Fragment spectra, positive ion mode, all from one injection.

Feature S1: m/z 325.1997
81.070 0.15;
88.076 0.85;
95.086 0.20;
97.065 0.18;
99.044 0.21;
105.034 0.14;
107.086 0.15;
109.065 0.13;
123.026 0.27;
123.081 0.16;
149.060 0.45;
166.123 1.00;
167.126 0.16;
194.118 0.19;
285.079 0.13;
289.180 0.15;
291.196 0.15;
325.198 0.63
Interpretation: Losses from the precursor: 2 H2O to 289.180. By mass alone: 166.123 C10H16NO+, 123.081 C8H11O+, 109.065 C7H9O+, 107.086 C8H11+, 99.044 C5H7O2+, 97.065 C6H9O+, 95.086 C7H11+, 88.076 C4H10NO+, 81.070 C6H9+. Formula: undetermined. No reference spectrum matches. RT = 3.9 min

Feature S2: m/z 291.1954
67.055 0.50 [C5H7+];
81.070 0.53 [C6H9+];
93.070 0.60 [C7H9+];
95.086 0.92 [C7H11+];
105.070 0.61 [C8H9+];
107.086 0.61 [C8H11+];
109.065 0.49 [C7H9O+];
109.101 0.46 [C8H13+];
119.086 0.69 [C9H11+];
123.081 0.58 [C8H11O+];
133.101 0.51 [C10H13+];
145.101 0.57 [C11H13+];
147.117 0.45 [C11H15+];
149.096 0.44 [C10H13O+];
161.096 0.44 [C11H13O+];
168.102 1.00;
273.185 0.84 [C18H25O2+];
291.195 0.39 [C18H27O3+ precursor]
Interpretation: Ion formula C18H27O3+; adduct and structure open. A better scan would help confirm this. RT = 4.0 min

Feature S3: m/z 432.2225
81.070 0.21 [C6H9+];
89.060 0.15 [C4H9O2+];
95.049 0.23 [C6H7O+];
107.086 0.15 [C8H11+];
109.101 0.15 [C8H13+];
117.070 0.53 [C9H9+];
131.086 0.21 [C10H11+];
133.101 0.23 [C10H13+];
135.117 0.13 [C10H15+];
147.117 0.15 [C11H15+];
149.133 0.11 [C11H17+];
157.101 0.15 [C12H13+];
175.112 0.46 [C12H15O+];
209.118 0.13 [C12H17O3+];
357.279 0.63;
374.305 1.00;
392.316 0.83;
414.337 0.14
Interpretation: Ion C20H34NO9+, likely [M+NH4]+ of C20H30O9; structure open. A better scan would help confirm this. RT = 3.9 min

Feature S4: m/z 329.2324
67.055 0.31 [C5H7+];
81.070 0.47 [C6H9+];
93.070 0.45 [C7H9+];
95.086 0.52 [C7H11+];
97.065 0.32 [C6H9O+];
107.086 0.40 [C8H11+];
109.101 0.32 [C8H13+];
121.101 0.44 [C9H13+];
123.081 0.50 [C8H11O+];
125.096 0.28 [C8H13O+];
133.102 0.32 [C10H13+];
135.117 0.38 [C10H15+];
141.091 0.30 [C8H13O2+];
147.117 0.28 [C11H15+];
249.185 0.57 [C16H25O2+];
275.201 0.49 [C18H27O2+];
277.216 1.00;
293.211 0.38 [C18H29O3+]
Interpretation: Ion formula C18H33O5+; adduct and structure open. RT = 4.0 min

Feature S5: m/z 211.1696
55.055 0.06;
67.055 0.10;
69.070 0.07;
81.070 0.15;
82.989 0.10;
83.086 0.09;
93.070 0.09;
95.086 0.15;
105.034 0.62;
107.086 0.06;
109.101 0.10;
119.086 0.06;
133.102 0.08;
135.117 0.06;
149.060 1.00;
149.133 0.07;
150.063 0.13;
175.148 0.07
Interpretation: Ion C13H23O2+, likely [M+H]+ of C13H22O2; structure open. Some main peaks are unassigned, so the spectrum may be mixed. RT = 4.2 min

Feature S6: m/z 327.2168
57.070 0.21 [C4H9+];
81.070 0.27 [C6H9+];
83.049 0.34 [C5H7O+];
89.060 0.28;
93.070 0.24 [C7H9+];
95.086 0.49 [C7H11+];
99.044 0.28 [C5H7O2+];
107.086 0.26 [C8H11+];
109.101 0.23 [C8H13+];
121.102 0.23 [C9H13+];
125.096 0.26 [C8H13O+];
210.222 0.47;
216.102 0.45;
252.232 0.32;
275.201 0.33;
291.195 0.48 [C18H27O3+];
293.211 0.58;
310.274 1.00
Interpretation: Ion C18H31O5+, likely [M+H]+ of C18H30O5; structure open. A better scan would help confirm this. RT = 4.2 min

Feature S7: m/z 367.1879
57.034 0.03;
81.070 0.02;
95.086 0.02;
121.101 0.02;
132.012 0.06;
134.984 0.07 [C5H4KO2+];
152.995 0.27 [C5H6KO3+];
157.122 0.06 [C9H17O2+];
162.979 0.20 [C6H4KO3+];
180.990 1.00 [C6H6KO4+];
181.993 0.04;
199.001 0.02;
237.052 0.09 [C10H14KO4+];
308.168 0.03
Interpretation: Ion C18H32KO5+, likely [M+K]+ of C18H32O5; structure open. This ion alone may not settle the call. RT = 4.1 min

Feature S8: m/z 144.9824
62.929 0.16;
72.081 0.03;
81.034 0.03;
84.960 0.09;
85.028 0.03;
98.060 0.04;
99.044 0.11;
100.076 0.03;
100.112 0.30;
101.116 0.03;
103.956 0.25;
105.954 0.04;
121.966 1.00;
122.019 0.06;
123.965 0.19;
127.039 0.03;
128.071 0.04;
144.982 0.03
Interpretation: Likely inorganic or metal-containing ion. A better scan would help confirm this. RT = 4.0 min

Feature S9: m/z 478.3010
55.055 0.10 [C4H7+];
59.050 1.00 [C3H7O+];
69.070 0.06 [C5H9+];
81.034 0.06 [C5H5O+];
81.070 0.07 [C6H9+];
83.049 0.11 [C5H7O+];
89.060 0.06 [C4H9O2+];
93.070 0.05 [C7H9+];
95.049 0.10 [C6H7O+];
95.086 0.07 [C7H11+];
99.044 0.08 [C5H7O2+];
101.060 0.06 [C5H9O2+];
107.086 0.12 [C8H11+];
109.102 0.08 [C8H13+];
125.097 0.08 [C8H13O+];
133.102 0.06 [C10H13+];
181.123 0.08 [C11H17O2+];
443.265 0.08 [C23H39O8+]
Interpretation: Ion C23H44NO9+, likely [M+NH4]+ of C23H40O9; structure open. RT = 3.9 min

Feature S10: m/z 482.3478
81.070 0.22 [C6H9+];
95.086 0.24 [C7H11+];
109.101 0.18 [C8H13+];
123.042 0.16;
133.101 0.16 [C10H13+];
143.086 0.16 [C11H11+];
145.101 0.36 [C11H13+];
159.117 0.17 [C12H15+];
169.101 0.32 [C13H13+];
197.133 0.18 [C15H17+];
283.206 0.29;
303.196 0.17;
329.212 0.33;
365.285 0.30 [C26H37O+];
411.290 1.00 [C27H39O3+];
412.292 0.39;
429.299 0.33 [C27H41O4+];
447.311 0.18 [C27H43O5+]
Interpretation: Ion C27H48NO6+, likely [M+NH4]+ of C27H44O6; structure open. Likely class: Steroids and steroid derivatives. RT = 4.2 min.
Ranked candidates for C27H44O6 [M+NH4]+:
- Ecdysone, CC(C(O)CCC(C)(C)O)C1CCC2(O)C3=CC(=O)C4CC(O)C(O)CC4(C)C3CCC12C, p=0.15
- Ponasterone A, CC(C)CCC(O)C(C)(O)C1CCC2(O)C3=CC(=O)C4CC(O)C(O)CC4(C)C3CCC12C, p=0.08
- CC(=CCCC(C)C1CCC2C3C(O)CC4CC(O)CC(O)C4(C)C3CC(O)C12C)C(=O)O, p=0.03
- not listed, p=0.74

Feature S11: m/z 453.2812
81.034 0.07 [C5H5O+];
93.070 0.08 [C7H9+];
95.086 0.08 [C7H11+];
97.101 0.10 [C7H13+];
105.070 0.08 [C8H9+];
107.086 0.12 [C8H11+];
109.101 0.11 [C8H13+];
119.086 0.07 [C9H11+];
121.101 0.07 [C9H13+];
125.096 0.25 [C8H13O+];
149.096 0.07 [C10H13O+];
180.102 0.08 [C10H14NO2+];
189.112 0.13 [C9H17O4+];
211.094 0.53;
245.139 0.09 [C12H21O5+];
267.120 0.46;
351.252 0.13;
453.282 1.00 [C20H41N2O9+ precursor]
Interpretation: Tentative composition C20H41N2O9+. This ion alone may not settle the call. RT = 4.0 min

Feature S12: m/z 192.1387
87.044 0.05;
91.054 0.04 [C7H7+];
93.070 0.08 [C7H9+];
100.076 0.06 [C5H10NO+];
105.070 0.06 [C8H9+];
107.086 0.08 [C8H11+];
110.009 0.05;
119.049 0.89 [C8H7O+];
119.086 0.06 [C9H11+];
120.053 0.09;
122.097 0.11 [C8H12N+];
128.020 0.16;
133.101 0.13 [C10H13+];
135.117 0.20 [C10H15+];
147.117 0.04 [C11H15+];
174.128 0.11 [C12H16N+];
175.148 0.07;
192.139 1.00 [C12H18NO+ precursor]
Interpretation: Ion C12H18NO+, likely [M+H]+ of C12H17NO; structure open. RT = 4.0 min.
Ranked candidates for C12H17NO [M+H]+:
- DEET, CCN(CC)C(=O)c1cccc(C)c1, p=0.15
- N,N-diethyl-4-methylbenzamide, CCN(CC)C(=O)c1ccc(C)cc1, p=0.05
- not listed, p=0.80

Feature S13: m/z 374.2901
81.070 0.29 [C6H9+];
93.070 0.27 [C7H9+];
95.086 0.60 [C7H11+];
107.086 0.26 [C8H11+];
109.101 0.40 [C8H13+];
119.086 0.29 [C9H11+];
121.101 0.29 [C9H13+];
123.081 0.26 [C8H11O+];
125.096 0.37 [C8H13O+];
137.096 0.27 [C9H13O+];
141.091 0.27 [C8H13O2+];
153.091 0.30 [C9H13O2+];
155.107 1.00 [C9H15O2+];
169.086 0.28 [C9H13O3+];
182.118 0.38 [C10H16NO2+];
185.081 0.35 [C9H13O4+];
211.133 0.27;
227.128 0.41
Interpretation: Tentative composition C20H40NO5+. RT = 4.1 min

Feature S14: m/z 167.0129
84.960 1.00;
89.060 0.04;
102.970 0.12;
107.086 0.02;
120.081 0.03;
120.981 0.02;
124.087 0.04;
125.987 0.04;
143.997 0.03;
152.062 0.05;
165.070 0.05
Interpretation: Likely inorganic or metal-containing ion. RT = 4.2 min

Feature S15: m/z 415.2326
55.055 0.21 [C4H7+];
74.097 0.28;
81.070 0.23 [C6H9+];
83.086 0.28 [C6H11+];
93.070 0.18 [C7H9+];
97.101 0.83 [C7H13+];
99.044 0.22 [C5H7O2+];
107.086 0.34 [C8H11+];
109.101 0.26 [C8H13+];
125.096 1.00 [C8H13O+];
149.060 0.18 [C9H9O2+];
153.091 0.18 [C9H13O2+];
189.113 0.49 [C9H17O4+];
227.128 0.36 [C12H19O4+];
230.121 0.84;
242.121 0.24;
288.126 0.38;
415.232 0.34 [C21H35O8+ precursor]
Interpretation: Ion formula C21H35O8+; adduct and structure open. A better scan would help confirm this. RT = 4.0 min

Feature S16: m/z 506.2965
55.055 0.10 [C4H7+];
81.070 0.09 [C6H9+];
95.086 0.12 [C7H11+];
111.044 0.13 [C6H7O2+];
125.096 0.26 [C8H13O+];
135.117 0.10 [C10H15+];
163.112 0.17 [C11H15O+];
181.122 0.18 [C11H17O2+];
189.113 0.10 [C9H17O4+];
191.107 0.21 [C12H15O2+];
209.118 0.10 [C12H17O3+];
227.128 1.00 [C12H19O4+];
228.132 0.10;
245.139 0.30 [C12H21O5+];
283.154 0.23 [C15H23O5+];
301.165 0.11 [C15H25O6+];
453.249 0.11 [C24H37O8+];
471.260 0.15 [C24H39O9+]
Interpretation: Ion C24H44NO10+, likely [M+NH4]+ of C24H40O10; structure open. RT = 4.1 min

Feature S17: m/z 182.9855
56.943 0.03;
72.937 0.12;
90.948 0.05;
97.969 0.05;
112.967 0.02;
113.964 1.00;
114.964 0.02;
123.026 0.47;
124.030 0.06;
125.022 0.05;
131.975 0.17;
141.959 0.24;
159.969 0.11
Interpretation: Likely inorganic or metal-containing ion. RT = 4.1 min

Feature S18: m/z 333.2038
67.055 0.05 [C5H7+];
69.070 0.05 [C5H9+];
71.086 0.04 [C5H11+];
79.054 0.04 [C6H7+];
81.034 0.05 [C5H5O+];
81.070 0.12 [C6H9+];
83.086 0.04 [C6H11+];
93.070 0.06 [C7H9+];
95.086 0.12 [C7H11+];
107.086 0.06 [C8H11+];
109.101 0.08 [C8H13+];
111.081 0.06 [C7H11O+];
121.101 0.06 [C9H13+];
125.096 0.04 [C8H13O+];
149.060 0.12 [C9H9O2+];
150.063 0.05;
279.232 0.09;
333.204 1.00 [C18H30NaO4+ precursor]
Interpretation: Tentative composition C18H30NaO4+. RT = 4.2 min

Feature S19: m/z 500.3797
57.034 0.07 [C3H5O+];
59.050 1.00 [C3H7O+];
60.053 0.04;
89.060 0.03;
99.080 0.02;
115.076 0.04;
117.091 0.36 [C6H13O2+];
118.094 0.02;
175.133 0.11 [C9H19O3+];
233.175 0.04 [C12H25O4+];
261.110 0.06;
262.113 0.05
Interpretation: Likely PPG (8), CC(O)COC(C)COC(C)COC(C)COC(C)COC(C)COC(C)COC(C)CO (C24H50O9, [M+NH4]+). Likely class: Organooxygen compounds. RT = 3.9 min.
Ranked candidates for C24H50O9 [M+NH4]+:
- PPG (8), CC(O)COC(C)COC(C)COC(C)COC(C)COC(C)COC(C)COC(C)CO, p=0.71
- CC(O)COC(C)COC(C)COC(C)COCC(C)OCC(C)OCC(C)OCC(C)O, p=0.06
- not listed, p=0.23

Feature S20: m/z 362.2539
67.055 0.32 [C5H7+];
81.034 0.28 [C5H5O+];
81.070 0.52 [C6H9+];
83.086 0.27 [C6H11+];
93.070 0.28 [C7H9+];
95.034 0.63 [C2H7O4+];
95.086 0.36 [C7H11+];
99.081 0.36 [C6H11O+];
107.086 0.35 [C8H11+];
109.101 0.42 [C8H13+];
125.096 0.33 [C8H13O+];
155.107 0.43 [C9H15O2+];
193.123 0.55 [C12H17O2+];
204.046 0.55;
205.053 0.59;
291.195 1.00 [C18H27O3+];
309.207 0.46 [C18H29O4+];
327.216 0.47 [C18H31O5+]
Interpretation: Tentative composition C18H36NO6+. RT = 4.1 min.
Ranked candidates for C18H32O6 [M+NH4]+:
- delta14-10-PhytoF, CCC(O)C=CC1OC(C(O)CCCCCCCC(=O)O)CC1O, p=0.13
- delta14-9-PhytoF, CCC(O)C=CC(O)C1CC(O)C(CCCCCCCC(=O)O)O1, p=0.06
- FA 18:2+4O, CCC(O)C1CC(O)C(C=CC(O)CCCCCCCC(=O)O)O1, p=0.06
- delta10-13-PhytoF, CCC1OC(C(O)C=CC(O)CCCCCCCC(=O)O)CC1O, p=0.05
- not listed, p=0.70

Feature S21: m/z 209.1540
71.049 0.07 [C4H7O+];
81.070 0.06 [C6H9+];
85.065 0.05 [C5H9O+];
87.044 0.05 [C4H7O2+];
93.070 0.06 [C7H9+];
95.086 0.04 [C7H11+];
99.044 0.15 [C5H7O2+];
105.034 0.53 [C7H5O+];
105.070 0.04 [C8H9+];
107.086 0.06 [C8H11+];
109.101 0.04 [C8H13+];
123.081 0.19 [C8H11O+];
133.101 0.12 [C10H13+];
149.060 1.00;
151.112 0.13 [C10H15O+];
153.091 0.05 [C9H13O2+];
173.133 0.04 [C13H17+];
209.154 0.06 [C13H21O2+ precursor]
Interpretation: Ion C13H21O2+, likely [M+H]+ of C13H20O2; structure open. RT = 4.0 min.
Ranked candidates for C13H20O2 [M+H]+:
- CC(=O)C=CC12OC1(C)CCCC2(C)C, p=0.13
- CC1=CC(=O)CC(C)(C)C1C=CC(C)O, p=0.06
- not listed, p=0.81

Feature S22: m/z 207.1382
71.049 0.34 [C4H7O+];
84.960 1.00;
93.070 0.27 [C7H9+];
95.049 0.24 [C6H7O+];
102.970 0.16;
107.086 0.39 [C8H11+];
109.065 0.30 [C7H9O+];
119.086 0.19 [C9H11+];
123.081 0.21 [C8H11O+];
125.987 0.25;
133.101 0.15 [C10H13+];
135.081 0.28 [C9H11O+];
137.096 0.18 [C9H13O+];
143.997 0.29;
147.117 0.20 [C11H15+];
149.096 0.41 [C10H13O+];
189.128 0.76 [C13H17O+];
207.138 0.48 [C13H19O2+ precursor]
Interpretation: Ion formula C13H19O2+; adduct and structure open. RT = 4.2 min

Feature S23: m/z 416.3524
70.065 0.04 [C4H8N+];
71.049 0.05 [C4H7O+];
81.070 0.06 [C6H9+];
95.086 0.06 [C7H11+];
99.044 0.13 [C5H7O2+];
107.086 0.05 [C8H11+];
109.101 0.07 [C8H13+];
133.101 0.04 [C10H13+];
145.101 0.06 [C11H13+];
161.133 0.13 [C12H17+];
184.116 0.10;
230.121 0.41;
231.124 0.05;
255.211 0.06 [C19H27+];
273.221 0.09 [C19H29O+];
288.126 0.06;
398.342 0.07 [C27H44NO+];
416.353 1.00 [C27H46NO2+ precursor]
Interpretation: Tentative composition C27H46NO2+. Likely class: Steroids and steroid derivatives. RT = 4.1 min

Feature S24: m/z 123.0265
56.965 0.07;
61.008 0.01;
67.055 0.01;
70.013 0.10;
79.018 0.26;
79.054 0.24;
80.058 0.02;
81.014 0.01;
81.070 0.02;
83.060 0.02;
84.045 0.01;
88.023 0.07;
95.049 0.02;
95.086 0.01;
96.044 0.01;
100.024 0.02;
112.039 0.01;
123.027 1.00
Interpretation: Formula: undetermined. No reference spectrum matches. RT = 4.0 min

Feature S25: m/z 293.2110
67.055 0.25 [C5H7+];
81.070 0.41 [C6H9+];
93.070 0.29 [C7H9+];
95.086 0.54 [C7H11+];
99.044 0.26 [C5H7O2+];
105.070 0.25 [C8H9+];
107.086 0.34 [C8H11+];
108.081 0.32;
109.101 0.33 [C8H13+];
119.086 0.30 [C9H11+];
123.081 0.31 [C8H11O+];
125.096 0.24 [C8H13O+];
133.102 0.23 [C10H13+];
149.096 0.23 [C10H13O+];
151.112 0.35 [C10H15O+];
168.102 1.00;
275.201 0.38 [C18H27O2+];
293.211 0.30 [C18H29O3+ precursor]
Interpretation: Ion formula C18H29O3+; adduct and structure open. RT = 3.9 min

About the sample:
Source: Homo sapiens
Mass spectrometer: Q Exactive
Study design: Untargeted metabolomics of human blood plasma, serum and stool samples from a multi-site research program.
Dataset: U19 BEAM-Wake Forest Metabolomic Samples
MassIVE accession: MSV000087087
